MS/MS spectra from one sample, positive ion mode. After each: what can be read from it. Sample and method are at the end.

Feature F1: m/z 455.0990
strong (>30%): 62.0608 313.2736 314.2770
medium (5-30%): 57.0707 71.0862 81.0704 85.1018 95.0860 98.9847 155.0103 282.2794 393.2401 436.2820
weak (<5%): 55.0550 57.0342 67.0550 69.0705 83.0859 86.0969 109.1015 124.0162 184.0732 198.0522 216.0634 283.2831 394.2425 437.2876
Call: Low-mass fragments fit 95.0860 C7H11+, 85.1018 C6H13+, 81.0704 C6H9+, 71.0862 C5H11+, 62.0608 C2H8NO+, 57.0707 C4H9+. Retention 390 s.

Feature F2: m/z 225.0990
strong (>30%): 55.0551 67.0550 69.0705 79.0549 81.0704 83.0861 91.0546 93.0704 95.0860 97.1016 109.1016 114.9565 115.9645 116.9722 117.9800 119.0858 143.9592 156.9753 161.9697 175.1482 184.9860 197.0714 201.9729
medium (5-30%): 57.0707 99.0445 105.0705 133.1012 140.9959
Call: Likely inorganic or metal-containing ion. A better scan would help confirm this. Retention 390 s.

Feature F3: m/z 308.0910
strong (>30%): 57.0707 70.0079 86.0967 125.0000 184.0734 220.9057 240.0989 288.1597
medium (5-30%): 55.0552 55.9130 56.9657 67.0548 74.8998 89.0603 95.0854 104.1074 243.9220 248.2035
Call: Low-mass fragments fit 104.1074 C5H14NO+, 89.0603 C4H9O2+, 86.0967 C5H12N+, 67.0548 C5H7+, 57.0707 C4H9+, 55.0552 C4H7+. Often a marker: 104.1074 (choline), 89.0603 (polyethylene glycol unit); isomers are possible. Retention 391 s.

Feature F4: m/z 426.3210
strong (>30%): 57.0707 [C4H9+] 59.0499 [C3H7O+] 89.0602
medium (5-30%): 55.0549 [C4H7+] 86.0970 [C5H12N+] 87.0445 [C4H7O2+] 101.0602 [C5H9O2+] 101.0967 [C6H13O+] 103.0756 [C5H11O2+] 133.0862 145.1227 [C8H17O2+] 147.1015 [C7H15O3+] 159.1381 [C9H19O2+] 177.1122 184.0739 191.1282 [C9H19O4+]
weak (<5%): 60.0534 69.0704 73.0290 73.0655 83.0858 87.0811 90.0634 104.1071 124.9999 131.1068 205.1423
Call: Tentative composition C24H44NO5+. Retention 391 s.

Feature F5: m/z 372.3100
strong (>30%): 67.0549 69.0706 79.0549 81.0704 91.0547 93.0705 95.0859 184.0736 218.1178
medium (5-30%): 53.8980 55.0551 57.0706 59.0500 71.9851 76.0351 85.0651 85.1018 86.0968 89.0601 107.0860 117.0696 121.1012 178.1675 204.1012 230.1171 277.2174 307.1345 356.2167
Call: Formula candidates: C21H42NO4+ 0.63. Assuming C21H42NO4+: fragment formulas: 277.2174 C18H29O2+, 121.1012 C9H13+, 117.0696 C9H9+, 107.0860 C8H11+, 95.0859 C7H11+, 93.0705 C7H9+, 91.0547 C7H7+, 85.1018 C6H13+, 85.0651 C5H9O+, 81.0704 C6H9+, 79.0549 C6H7+, 69.0706 C5H9+, 67.0549 C5H7+, 59.0500 C3H7O+, 57.0706 C4H9+, 55.0551 C4H7+. Retention 391 s.

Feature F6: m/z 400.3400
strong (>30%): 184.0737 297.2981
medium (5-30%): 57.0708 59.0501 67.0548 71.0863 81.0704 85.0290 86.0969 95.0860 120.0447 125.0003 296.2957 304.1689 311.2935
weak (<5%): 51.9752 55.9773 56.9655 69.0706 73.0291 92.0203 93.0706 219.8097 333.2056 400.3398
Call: Low-mass fragments fit 95.0860 C7H11+, 86.0969 C5H12N+, 85.0290 C4H5O2+, 81.0704 C6H9+, 71.0863 C5H11+, 67.0548 C5H7+, 59.0501 C3H7O+, 57.0708 C4H9+. Retention 391 s.

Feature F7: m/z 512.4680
strong (>30%): 86.0970 [C5H12N+] 104.1074 [C5H14NO+]
medium (5-30%): 60.0816 [C3H10N+] 71.0736 125.0001 184.0735
weak (<5%): 59.0500 89.0600 98.9847
Call: Tentative composition C31H62NO4+. This spectrum alone may not be enough to confirm it. Retention 392 s.

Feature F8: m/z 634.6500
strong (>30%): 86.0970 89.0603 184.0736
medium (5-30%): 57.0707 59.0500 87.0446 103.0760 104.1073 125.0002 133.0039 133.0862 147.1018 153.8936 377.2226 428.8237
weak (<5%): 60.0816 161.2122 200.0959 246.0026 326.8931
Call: Low-mass fragments fit 104.1073 C5H14NO+, 89.0603 C4H9O2+, 87.0446 C4H7O2+, 86.0970 C5H12N+, 59.0500 C3H7O+, 57.0707 C4H9+. Often a marker: 104.1073 (choline), 89.0603 (polyethylene glycol unit); isomers are possible. Retention 392 s.

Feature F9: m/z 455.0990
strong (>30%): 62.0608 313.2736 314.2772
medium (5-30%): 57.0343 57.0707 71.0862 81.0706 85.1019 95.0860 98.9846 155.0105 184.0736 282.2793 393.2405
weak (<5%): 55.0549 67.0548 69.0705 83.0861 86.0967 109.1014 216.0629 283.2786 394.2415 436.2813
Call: Low-mass fragments fit 95.0860 C7H11+, 85.1019 C6H13+, 81.0706 C6H9+, 71.0862 C5H11+, 62.0608 C2H8NO+, 57.0707 C4H9+, 57.0343 C3H5O+. Retention 392 s.

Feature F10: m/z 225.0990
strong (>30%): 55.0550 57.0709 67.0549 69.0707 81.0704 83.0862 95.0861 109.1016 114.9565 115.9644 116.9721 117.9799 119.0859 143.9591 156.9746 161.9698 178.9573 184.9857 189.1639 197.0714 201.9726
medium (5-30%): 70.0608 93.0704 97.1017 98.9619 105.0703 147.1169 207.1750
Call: Likely inorganic or metal-containing ion. A better scan would help confirm this. Retention 392 s.

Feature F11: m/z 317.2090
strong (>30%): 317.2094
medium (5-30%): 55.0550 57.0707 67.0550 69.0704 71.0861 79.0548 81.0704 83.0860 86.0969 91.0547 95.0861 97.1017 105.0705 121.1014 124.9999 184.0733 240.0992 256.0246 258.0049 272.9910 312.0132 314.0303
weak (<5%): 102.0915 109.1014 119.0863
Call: Low-mass fragments fit 121.1014 C9H13+, 119.0863 C9H11+, 109.1014 C8H13+, 105.0705 C8H9+, 97.1017 C7H13+, 95.0861 C7H11+, 91.0547 C7H7+, 86.0969 C5H12N+, 83.0860 C6H11+, 81.0704 C6H9+, 79.0548 C6H7+, 71.0861 C5H11+, 69.0704 C5H9+, 67.0550 C5H7+, 57.0707 C4H9+, 55.0550 C4H7+. Often a marker: 91.0547 (benzyl or tropylium); isomers are possible. Retention 392 s.

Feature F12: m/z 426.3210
strong (>30%): 59.0500 [C3H7O+] 89.0602
medium (5-30%): 55.0551 [C4H7+] 57.0707 [C4H9+] 73.0292 [C3H5O2+] 86.0971 [C5H12N+] 87.0447 [C4H7O2+] 87.0809 [C5H11O+] 101.0966 [C6H13O+] 103.0760 [C5H11O2+] 133.0862 147.1017 [C7H15O3+] 159.1384 [C9H19O2+] 177.1124 184.0732
weak (<5%): 60.0532 69.0704 83.0860 [C6H11+] 95.0864 101.0601 104.1074 115.1301 117.0911 125.0003 131.1071 145.1223 [C8H17O2+] 191.1279 [C9H19O4+] 273.2990
Call: Tentative composition C24H44NO5+. Retention 392 s.

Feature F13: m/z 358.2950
strong (>30%): 67.0549 [C5H7+] 69.0705 [C5H9+] 79.0548 [C6H7+] 81.0705 [C6H9+] 93.0704 [C7H9+] 95.0860 [C7H11+] 107.0859 [C8H11+] 121.1015 [C9H13+] 133.1013 [C10H13+] 135.1169 [C10H15+] 273.1849 287.2001 291.1954 305.2110 323.2219
medium (5-30%): 55.0550 [C4H7+] 91.0547 [C7H7+] 105.0703 [C8H9+] 109.1015 [C8H13+] 119.0858 [C9H11+] 131.0858 [C10H11+] 145.1013 [C11H13+] 147.1167 [C11H15+] 161.0962 [C11H13O+ loss of C9H27NO3] 175.1119 [C12H15O+ loss of C8H25NO3] 255.1745 263.2001 [C17H27O2+ loss of C3H13NO2] 309.2064
Call: Tentative composition C20H40NO4+. A better scan would help confirm this. Retention 392 s.

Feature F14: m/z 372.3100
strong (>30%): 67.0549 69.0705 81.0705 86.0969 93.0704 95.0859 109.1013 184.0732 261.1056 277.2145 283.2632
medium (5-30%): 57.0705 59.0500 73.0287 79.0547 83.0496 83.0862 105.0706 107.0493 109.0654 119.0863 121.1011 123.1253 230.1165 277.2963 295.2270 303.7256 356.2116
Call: Low-mass fragments fit 119.0863 C9H11+, 109.1013 C8H13+, 105.0706 C8H9+, 95.0859 C7H11+, 93.0704 C7H9+, 86.0969 C5H12N+, 83.0862 C6H11+, 81.0705 C6H9+, 79.0547 C6H7+, 73.0287 C3H5O2+, 69.0705 C5H9+, 67.0549 C5H7+, 59.0500 C3H7O+, 57.0705 C4H9+. Retention 393 s.

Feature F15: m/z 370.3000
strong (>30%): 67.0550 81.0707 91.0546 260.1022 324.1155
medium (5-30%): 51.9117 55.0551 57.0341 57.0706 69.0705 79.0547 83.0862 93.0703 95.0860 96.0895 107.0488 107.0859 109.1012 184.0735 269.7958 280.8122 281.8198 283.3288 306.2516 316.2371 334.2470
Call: Low-mass fragments fit 107.0859 C8H11+, 95.0860 C7H11+, 93.0703 C7H9+, 91.0546 C7H7+, 83.0862 C6H11+, 81.0707 C6H9+, 79.0547 C6H7+, 69.0705 C5H9+, 67.0550 C5H7+, 57.0706 C4H9+, 57.0341 C3H5O+, 55.0551 C4H7+. Often a marker: 91.0546 (benzyl or tropylium); isomers are possible. Retention 393 s.

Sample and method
Organism or sample type: Papio
Acquired on: Q Exactive
Preparation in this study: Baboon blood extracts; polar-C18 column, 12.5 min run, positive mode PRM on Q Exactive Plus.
Material: blood
Method: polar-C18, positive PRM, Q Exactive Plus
Study: Massive UTEP BB Pos PRM 04192019
MassIVE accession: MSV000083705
